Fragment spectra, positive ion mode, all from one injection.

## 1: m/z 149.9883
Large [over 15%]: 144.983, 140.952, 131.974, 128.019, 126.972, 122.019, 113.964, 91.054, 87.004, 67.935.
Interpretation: Not annotated. Elutes at 294 s.

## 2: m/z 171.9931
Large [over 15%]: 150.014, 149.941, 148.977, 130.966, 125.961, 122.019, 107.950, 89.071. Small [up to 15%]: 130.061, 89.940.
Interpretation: Reads as inorganic or metal-containing ion. Elutes at 285 s.

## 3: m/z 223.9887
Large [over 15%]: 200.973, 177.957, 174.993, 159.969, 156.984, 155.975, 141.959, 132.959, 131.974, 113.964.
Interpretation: Reads as inorganic or metal-containing ion. Elutes at 295 s.

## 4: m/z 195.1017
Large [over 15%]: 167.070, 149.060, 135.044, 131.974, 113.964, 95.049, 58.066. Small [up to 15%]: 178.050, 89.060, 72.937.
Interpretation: C11H15O3+; most likely C11H14O3 as [M+H]+. No structure assigned. Elutes at 294 s.

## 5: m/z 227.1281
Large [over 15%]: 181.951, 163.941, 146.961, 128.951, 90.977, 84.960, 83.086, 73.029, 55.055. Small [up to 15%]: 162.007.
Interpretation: [M+H]+ of C12H18O4; a weak lead is 1,6-Bis(acryloyloxy)hexane, C=CC(=O)OCCCCCCOC(=O)C=C or something close to it. Some main peaks are unassigned, so the spectrum may be mixed. Elutes at 290 s.

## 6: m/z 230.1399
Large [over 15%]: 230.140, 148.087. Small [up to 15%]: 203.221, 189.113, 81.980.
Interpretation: Tentative composition C12H16N5+. Elutes at 285 s.
Peak assignments: m/z 230.140 precursor; m/z 189.113 C10H13N4+ (C2H3N lost); m/z 148.087 C8H10N3+ (C4H6N2 lost)

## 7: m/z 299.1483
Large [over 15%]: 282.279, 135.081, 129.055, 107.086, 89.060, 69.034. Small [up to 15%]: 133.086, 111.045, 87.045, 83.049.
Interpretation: By mass alone: 135.081 C9H11O+, 133.086 C6H13O3+, 129.055 C6H9O3+, 111.045 C6H7O2+, 107.086 C8H11+, 89.060 C4H9O2+, 87.045 C4H7O2+, 69.034 C4H5O+. Commonly read as 89.060 (polyethylene glycol unit), though other structures fit. Elutes at 303 s.

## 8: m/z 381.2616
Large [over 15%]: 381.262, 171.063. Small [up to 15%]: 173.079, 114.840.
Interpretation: Tentative composition C20H38NaO5+. Elutes at 287 s.
Peak assignments: m/z 381.262 precursor; m/z 173.079 C6H14NaO4+; m/z 171.063 C6H12NaO4+

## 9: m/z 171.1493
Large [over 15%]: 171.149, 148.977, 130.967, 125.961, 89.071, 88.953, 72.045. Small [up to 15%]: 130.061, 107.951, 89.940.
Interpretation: Tentative composition C9H19N2O+. Some main peaks are unassigned, so the spectrum may be mixed. Elutes at 291 s.

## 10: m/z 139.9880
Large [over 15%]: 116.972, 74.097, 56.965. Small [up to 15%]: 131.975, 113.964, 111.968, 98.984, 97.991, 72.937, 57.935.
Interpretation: Reads as inorganic or metal-containing ion. Elutes at 288 s.

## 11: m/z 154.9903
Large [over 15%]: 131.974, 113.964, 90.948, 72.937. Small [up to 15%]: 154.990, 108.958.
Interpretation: Reads as inorganic or metal-containing ion. Elutes at 288 s.

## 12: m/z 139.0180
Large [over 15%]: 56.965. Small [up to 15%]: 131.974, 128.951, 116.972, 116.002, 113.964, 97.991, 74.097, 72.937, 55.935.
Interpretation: Reads as inorganic or metal-containing ion. Elutes at 282 s.

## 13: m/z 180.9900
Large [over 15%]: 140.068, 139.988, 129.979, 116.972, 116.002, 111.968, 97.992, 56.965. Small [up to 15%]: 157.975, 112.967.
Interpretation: Reads as inorganic or metal-containing ion. Elutes at 282 s.

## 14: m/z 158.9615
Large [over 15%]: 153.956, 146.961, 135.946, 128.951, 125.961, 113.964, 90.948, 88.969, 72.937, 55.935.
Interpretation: Reads as inorganic or metal-containing ion. Elutes at 284 s.

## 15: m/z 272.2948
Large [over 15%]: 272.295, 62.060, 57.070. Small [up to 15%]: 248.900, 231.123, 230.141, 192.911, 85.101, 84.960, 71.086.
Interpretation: Tentative composition C17H38NO+. This spectrum alone may not be enough to confirm it. Elutes at 291 s.
Structure candidates for C17H37NO [M+H]+, most likely first: 0.09 CCCCCCCCCCCCCC(C)NCCO (in silico); 0.07 2-pentadecoxyethanamine, CCCCCCCCCCCCCCCOCCN; 0.84 not listed
Peak assignments: m/z 272.295 precursor; m/z 85.101 C6H13+; m/z 71.086 C5H11+; m/z 62.060 C2H8NO+; m/z 57.070 C4H9+

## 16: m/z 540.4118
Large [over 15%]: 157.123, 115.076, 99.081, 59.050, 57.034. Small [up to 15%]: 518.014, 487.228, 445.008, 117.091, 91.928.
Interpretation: C27H58NO9+; most likely C27H54O9 as [M+NH4]+. No structure assigned. Likely class: Organooxygen compounds. Elutes at 301 s.
Structure candidates for C27H54O9 [M+NH4]+, most likely first: 0.19 C=CCOCC(C)OCC(C)OCC(C)OCC(C)OCC(C)OCC(C)OCC(C)OCC(C)O (in silico); 0.03 C=CCOC(C)COC(C)COC(C)COC(C)COC(C)COC(C)COC(C)COC(C)CO (in silico); 0.78 not listed
Peak assignments: m/z 157.123 C9H17O2+; m/z 117.091 C6H13O2+; m/z 115.076 C6H11O2+; m/z 99.081 C6H11O+; m/z 59.050 C3H7O+; m/z 57.034 C3H5O+

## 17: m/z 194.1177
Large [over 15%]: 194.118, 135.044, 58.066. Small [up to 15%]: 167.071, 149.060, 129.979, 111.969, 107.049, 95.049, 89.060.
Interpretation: C11H16NO2+; most likely C11H16NO2 as [M]+. No structure assigned. Elutes at 300 s.
Structure candidates for C11H16NO2 [M]+, most likely first: 0.52 (4-carboxyphenyl)methyl-trimethylazanium, C[N+](C)(C)Cc1ccc(C(=O)O)cc1; 0.06 (3-carboxyphenyl)methyl-trimethylazanium, C[N+](C)(C)Cc1cccc(C(=O)O)c1; 0.42 not listed
Peak assignments: m/z 194.118 precursor; m/z 149.060 C9H9O2+ (C2H7N lost); m/z 135.044 C8H7O2+ (C3H9N lost); m/z 107.049 C7H7O+ (C4H9NO lost); m/z 95.049 C6H7O+ (C5H9NO lost); m/z 58.066 C3H8N+

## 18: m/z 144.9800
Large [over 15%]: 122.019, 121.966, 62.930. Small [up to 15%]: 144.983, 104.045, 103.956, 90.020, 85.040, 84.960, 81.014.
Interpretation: Reads as inorganic or metal-containing ion. Elutes at 293 s.

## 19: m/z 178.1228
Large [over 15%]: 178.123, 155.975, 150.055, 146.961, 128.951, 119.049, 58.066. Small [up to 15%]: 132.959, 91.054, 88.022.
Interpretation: C11H16NO+; most likely C11H15NO as [M+H]+. No structure assigned. Elutes at 300 s.

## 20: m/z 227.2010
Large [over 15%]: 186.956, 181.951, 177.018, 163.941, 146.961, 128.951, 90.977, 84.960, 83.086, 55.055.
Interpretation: C14H27O2+; most likely C14H26O2 as [M+H]+. No structure assigned. Some main peaks are unassigned, so the spectrum may be mixed. Elutes at 292 s.

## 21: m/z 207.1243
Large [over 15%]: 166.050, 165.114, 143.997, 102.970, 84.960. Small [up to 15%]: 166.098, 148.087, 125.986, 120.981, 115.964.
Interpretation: Tentative composition C10H15N4O+. This spectrum alone may not be enough to confirm it. Some main peaks are unassigned, so the spectrum may be mixed. Elutes at 286 s.

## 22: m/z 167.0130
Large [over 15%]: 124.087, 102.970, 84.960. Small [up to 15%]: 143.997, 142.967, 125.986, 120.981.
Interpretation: Reads as calcium adduct ion (CaC5H7N2O2+). Elutes at 290 s.

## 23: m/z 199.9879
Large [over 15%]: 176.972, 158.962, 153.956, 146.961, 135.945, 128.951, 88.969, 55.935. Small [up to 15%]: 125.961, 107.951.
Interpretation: Reads as inorganic or metal-containing ion. Elutes at 291 s.

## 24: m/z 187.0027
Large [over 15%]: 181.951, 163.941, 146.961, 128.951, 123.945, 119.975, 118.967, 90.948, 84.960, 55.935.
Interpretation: Reads as inorganic or metal-containing ion. Elutes at 287 s.

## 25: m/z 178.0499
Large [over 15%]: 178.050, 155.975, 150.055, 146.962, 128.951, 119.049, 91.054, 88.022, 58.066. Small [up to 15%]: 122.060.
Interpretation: Tentative composition C9H8NO3+. Elutes at 297 s.
Peak assignments: m/z 178.050 precursor; m/z 150.055 C8H8NO2+ (CO lost); m/z 122.060 C7H8NO+ (C2O2 lost); m/z 119.049 C8H7O+ (CHNO2 lost); m/z 91.054 C7H7+ (C2HNO3 lost)

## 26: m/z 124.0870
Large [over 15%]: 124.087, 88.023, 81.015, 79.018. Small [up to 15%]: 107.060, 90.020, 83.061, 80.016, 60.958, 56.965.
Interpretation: Tentative composition C6H10N3+. Elutes at 289 s.

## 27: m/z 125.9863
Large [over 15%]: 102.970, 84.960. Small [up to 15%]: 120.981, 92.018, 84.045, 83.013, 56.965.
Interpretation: Reads as calcium adduct ion (CaC3H4NO2+). Elutes at 286 s.

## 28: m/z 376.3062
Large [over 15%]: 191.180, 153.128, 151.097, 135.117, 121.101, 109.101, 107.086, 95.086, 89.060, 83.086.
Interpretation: C20H42NO5+; most likely C20H38O5 as [M+NH4]+. No structure assigned. Elutes at 288 s.
Peak assignments: m/z 191.180 C14H23+; m/z 153.128 C10H17O+; m/z 151.097 C6H15O4+; m/z 135.117 C10H15+; m/z 121.101 C9H13+; m/z 109.101 C8H13+; m/z 107.086 C8H11+; m/z 95.086 C7H11+; m/z 83.086 C6H11+

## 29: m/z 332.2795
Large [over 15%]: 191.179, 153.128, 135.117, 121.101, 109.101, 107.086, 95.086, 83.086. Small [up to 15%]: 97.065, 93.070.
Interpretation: C18H38NO4+; most likely C18H34O4 as [M+NH4]+. No structure assigned. Elutes at 284 s.
Structure candidates for C18H34O4 [M+NH4]+, most likely first: 0.29 CC(C)CC(C)(C#CC(C)(CC(C)C)OCCO)OCCO; 0.71 not listed
Peak assignments: m/z 153.128 C10H17O+; m/z 135.117 C10H15+; m/z 121.101 C9H13+; m/z 109.101 C8H13+; m/z 107.086 C8H11+; m/z 97.065 C6H9O+; m/z 95.086 C7H11+; m/z 93.070 C7H9+; m/z 83.086 C6H11+

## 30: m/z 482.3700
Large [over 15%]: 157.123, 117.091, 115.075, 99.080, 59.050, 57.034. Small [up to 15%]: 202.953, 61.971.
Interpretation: C24H52NO8+; most likely C24H48O8 as [M+NH4]+. No structure assigned. Likely class: Organooxygen compounds. Elutes at 286 s.
Structure candidates for C24H48O8 [M+NH4]+, most likely first: 0.22 C=CCOCC(C)OCC(C)OCC(C)OCC(C)OCC(C)OCC(C)OCC(C)O (in silico); 0.78 not listed
Peak assignments: m/z 157.123 C9H17O2+; m/z 117.091 C6H13O2+; m/z 115.075 C6H11O2+; m/z 99.080 C6H11O+; m/z 59.050 C3H7O+; m/z 57.034 C3H5O+

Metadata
Acquired on: Q Exactive
Preparation in this study: DDA LC-MS/MS on Q Exactive; plasma (NIST SRM 1950) alone or spiked with PEG or swab extract.
This injection: run type: standard; material: polyethylene glycol; method: DDA, Q Exactive
Title: KendrickMassFilter EvaluationDataset PUBLIC
